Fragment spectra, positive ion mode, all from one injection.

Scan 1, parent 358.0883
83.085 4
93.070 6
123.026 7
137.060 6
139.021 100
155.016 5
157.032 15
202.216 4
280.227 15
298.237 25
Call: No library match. Formula candidates: C14H20N3O4S2+ 0.26. By mass alone: 137.060 C8H9O2+, 93.070 C7H9+. RT 4.9 min.

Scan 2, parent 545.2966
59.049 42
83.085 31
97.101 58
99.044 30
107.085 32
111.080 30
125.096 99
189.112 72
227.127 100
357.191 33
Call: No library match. Formula candidates: C27H45O11+ 0.50; C28H41N4O7+ 0.26. By mass alone: 125.096 C8H13O+, 111.080 C7H11O+, 107.085 C8H11+, 99.044 C5H7O2+, 97.101 C7H13+, 83.085 C6H11+, 59.049 C3H7O+. RT 5.6 min.

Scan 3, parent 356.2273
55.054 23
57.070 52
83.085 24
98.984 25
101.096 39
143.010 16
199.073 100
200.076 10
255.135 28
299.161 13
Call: Likely formula C16H35O6P ([M+H]+, ion C16H36O6P+). What was isolated is the M+1 isotope of that ion. RT 6.6 min.

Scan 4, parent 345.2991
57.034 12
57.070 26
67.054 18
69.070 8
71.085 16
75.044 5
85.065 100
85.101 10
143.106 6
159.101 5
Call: Likely formula C20H40O4 ([M+H]+, ion C20H41O4+). RT 7.9 min.
Peak assignments: m/z 57.034 C3H5O+; m/z 57.070 C4H9+; m/z 67.054 C5H7+; m/z 69.070 C5H9+; m/z 71.085 C5H11+; m/z 75.044 C3H7O2+; m/z 85.065 C5H9O+; m/z 85.101 C6H13+; m/z 143.106 C8H15O2+; m/z 159.101 C8H15O3+ (loss of C12H26O)

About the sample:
Source given for the study: built environment
Acquired on: Q Exactive
Extract: 50% ethanol
Method: C18 positive ESI Q Exactive Plus
Material: linoleum surface swab
Setting: research building
Surface location: floor_Office
Study: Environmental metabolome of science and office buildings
